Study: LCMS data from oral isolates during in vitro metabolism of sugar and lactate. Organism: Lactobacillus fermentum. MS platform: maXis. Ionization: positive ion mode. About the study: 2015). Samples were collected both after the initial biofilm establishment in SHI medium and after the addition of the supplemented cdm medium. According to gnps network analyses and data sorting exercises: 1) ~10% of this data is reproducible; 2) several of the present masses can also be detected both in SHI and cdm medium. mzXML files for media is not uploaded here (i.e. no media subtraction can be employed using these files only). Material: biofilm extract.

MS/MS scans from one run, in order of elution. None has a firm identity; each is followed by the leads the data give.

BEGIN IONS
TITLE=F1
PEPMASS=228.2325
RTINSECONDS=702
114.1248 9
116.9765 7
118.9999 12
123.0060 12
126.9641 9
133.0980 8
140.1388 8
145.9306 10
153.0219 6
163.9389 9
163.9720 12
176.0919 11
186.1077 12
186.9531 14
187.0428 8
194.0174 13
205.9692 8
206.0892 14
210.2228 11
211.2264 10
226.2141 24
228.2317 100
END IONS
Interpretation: Ion formula probably C14H30NO+. Much of the strong signal is not assigned to this ion.

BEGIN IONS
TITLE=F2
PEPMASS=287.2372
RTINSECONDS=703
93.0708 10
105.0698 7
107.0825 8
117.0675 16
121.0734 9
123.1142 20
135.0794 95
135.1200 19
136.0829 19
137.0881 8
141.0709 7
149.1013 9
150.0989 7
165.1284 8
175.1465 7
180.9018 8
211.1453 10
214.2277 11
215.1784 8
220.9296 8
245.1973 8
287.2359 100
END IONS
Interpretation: Likely formula C20H30O ([M+H]+, ion C20H31O+). Confidence 0.79.
Peaks: m/z 93.0708 C7H9+; m/z 105.0698 C8H9+; m/z 135.0794 C9H11O+; m/z 141.0709 C11H9+; m/z 165.1284 C11H17O+; m/z 175.1465 C13H19+; m/z 215.1784 C16H23+ loss of C4H8O; m/z 287.2359 C20H31O+ (precursor)

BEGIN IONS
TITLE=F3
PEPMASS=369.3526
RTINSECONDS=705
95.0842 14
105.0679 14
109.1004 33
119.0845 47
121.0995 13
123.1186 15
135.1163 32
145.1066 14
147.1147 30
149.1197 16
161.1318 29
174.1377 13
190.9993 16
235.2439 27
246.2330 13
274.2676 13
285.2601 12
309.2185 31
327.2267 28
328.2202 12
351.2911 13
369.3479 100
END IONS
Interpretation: Composition C27H45+; not identified further. This scan alone may not settle the call. Confidence 0.94.
Peaks: m/z 95.0842 C7H11+; m/z 105.0679 C8H9+; m/z 109.1004 C8H13+; m/z 119.0845 C9H11+; m/z 121.0995 C9H13+; m/z 135.1163 C10H15+; m/z 147.1147 C11H15+; m/z 161.1318 C12H17+; m/z 235.2439 C17H31+; m/z 285.2601 C21H33+ loss of C6H12; m/z 369.3479 C27H45+ (precursor)

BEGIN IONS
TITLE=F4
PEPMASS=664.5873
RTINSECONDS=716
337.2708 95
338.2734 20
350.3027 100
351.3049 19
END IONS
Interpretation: Tentatively the lipid Cer 39:0;O4 (C39H79NO5, [M+Na]+). Confidence 0.50.

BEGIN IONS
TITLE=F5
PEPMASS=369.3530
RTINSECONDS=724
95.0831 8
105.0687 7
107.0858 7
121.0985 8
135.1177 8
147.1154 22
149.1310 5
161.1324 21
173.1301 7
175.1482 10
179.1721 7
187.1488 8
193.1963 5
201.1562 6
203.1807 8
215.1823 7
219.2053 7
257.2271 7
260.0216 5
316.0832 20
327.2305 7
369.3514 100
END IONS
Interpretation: Ion formula probably C27H45+.

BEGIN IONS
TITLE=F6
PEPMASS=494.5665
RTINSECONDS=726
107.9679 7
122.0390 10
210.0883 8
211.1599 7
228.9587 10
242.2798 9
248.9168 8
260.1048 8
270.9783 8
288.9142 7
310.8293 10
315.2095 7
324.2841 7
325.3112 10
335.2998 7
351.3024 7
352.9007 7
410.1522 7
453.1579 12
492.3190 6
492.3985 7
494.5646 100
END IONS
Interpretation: Ion formula probably C34H72N+. This scan alone may not settle the call.

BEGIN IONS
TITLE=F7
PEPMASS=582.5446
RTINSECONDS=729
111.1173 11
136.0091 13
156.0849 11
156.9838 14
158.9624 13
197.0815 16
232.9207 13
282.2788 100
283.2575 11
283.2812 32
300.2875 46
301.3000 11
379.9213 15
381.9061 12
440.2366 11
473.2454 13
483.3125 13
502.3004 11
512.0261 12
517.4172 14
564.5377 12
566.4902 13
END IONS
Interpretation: Tentatively the lipid Cer 36:1;O3 (C36H71NO4, [M+H]+). Much of the strong signal is not assigned to this ion.

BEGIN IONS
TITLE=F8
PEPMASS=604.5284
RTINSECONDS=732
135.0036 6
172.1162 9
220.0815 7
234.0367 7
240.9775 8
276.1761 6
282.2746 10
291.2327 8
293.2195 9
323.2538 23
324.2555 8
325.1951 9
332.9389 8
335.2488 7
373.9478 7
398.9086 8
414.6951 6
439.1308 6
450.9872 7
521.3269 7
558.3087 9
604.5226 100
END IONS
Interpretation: Ion formula probably C36H71NNaO4+. Another ion of the same compound would help confirm this.

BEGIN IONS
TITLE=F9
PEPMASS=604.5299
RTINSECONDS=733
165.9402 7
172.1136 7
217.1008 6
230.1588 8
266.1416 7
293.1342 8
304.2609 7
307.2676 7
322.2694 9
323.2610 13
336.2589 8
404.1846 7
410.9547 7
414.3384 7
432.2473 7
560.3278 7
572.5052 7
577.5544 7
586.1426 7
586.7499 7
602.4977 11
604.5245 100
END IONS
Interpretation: Composition C36H71NNaO4+; not identified further. Another ion of the same compound would help confirm this.

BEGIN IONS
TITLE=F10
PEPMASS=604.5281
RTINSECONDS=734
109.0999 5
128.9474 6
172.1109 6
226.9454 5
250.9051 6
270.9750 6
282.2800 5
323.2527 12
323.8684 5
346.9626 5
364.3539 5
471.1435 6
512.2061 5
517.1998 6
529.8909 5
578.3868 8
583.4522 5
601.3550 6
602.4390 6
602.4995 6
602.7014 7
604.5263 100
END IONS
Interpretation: Ion formula probably C36H71NNaO4+. Another ion of the same compound would help confirm this.

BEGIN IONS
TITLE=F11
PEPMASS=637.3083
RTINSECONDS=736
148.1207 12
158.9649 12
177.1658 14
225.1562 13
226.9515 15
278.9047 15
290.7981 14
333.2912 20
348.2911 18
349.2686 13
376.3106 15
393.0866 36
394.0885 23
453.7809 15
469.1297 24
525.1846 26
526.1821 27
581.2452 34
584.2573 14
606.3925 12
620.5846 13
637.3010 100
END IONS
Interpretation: Ion formula probably C33H51O8P2+. This scan alone may not settle the call.

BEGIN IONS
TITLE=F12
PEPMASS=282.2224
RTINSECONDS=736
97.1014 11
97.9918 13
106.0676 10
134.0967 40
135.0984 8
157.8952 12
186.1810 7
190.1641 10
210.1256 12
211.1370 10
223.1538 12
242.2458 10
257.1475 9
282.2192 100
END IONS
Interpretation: Ion formula probably C20H28N+. This scan alone may not settle the call.

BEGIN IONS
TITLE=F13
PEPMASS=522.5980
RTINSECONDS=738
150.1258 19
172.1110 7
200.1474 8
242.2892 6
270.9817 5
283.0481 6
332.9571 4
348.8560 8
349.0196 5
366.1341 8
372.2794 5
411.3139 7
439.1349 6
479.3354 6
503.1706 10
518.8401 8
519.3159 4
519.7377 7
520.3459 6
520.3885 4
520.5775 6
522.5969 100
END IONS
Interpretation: Ion formula probably C36H76N+. This scan alone may not settle the call.

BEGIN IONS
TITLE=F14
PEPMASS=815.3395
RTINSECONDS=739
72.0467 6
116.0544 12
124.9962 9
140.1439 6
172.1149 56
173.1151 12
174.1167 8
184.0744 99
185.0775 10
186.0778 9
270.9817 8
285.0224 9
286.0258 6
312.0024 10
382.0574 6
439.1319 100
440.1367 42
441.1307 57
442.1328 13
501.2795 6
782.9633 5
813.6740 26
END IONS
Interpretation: By mass alone: 140.1439 C9H18N+.

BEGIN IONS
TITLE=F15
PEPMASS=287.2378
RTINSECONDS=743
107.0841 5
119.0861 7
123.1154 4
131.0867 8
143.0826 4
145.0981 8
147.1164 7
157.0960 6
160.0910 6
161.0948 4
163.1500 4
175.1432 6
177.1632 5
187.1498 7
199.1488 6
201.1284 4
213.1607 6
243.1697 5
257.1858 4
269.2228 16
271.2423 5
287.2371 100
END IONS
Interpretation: Composition C20H31O+; not identified further.
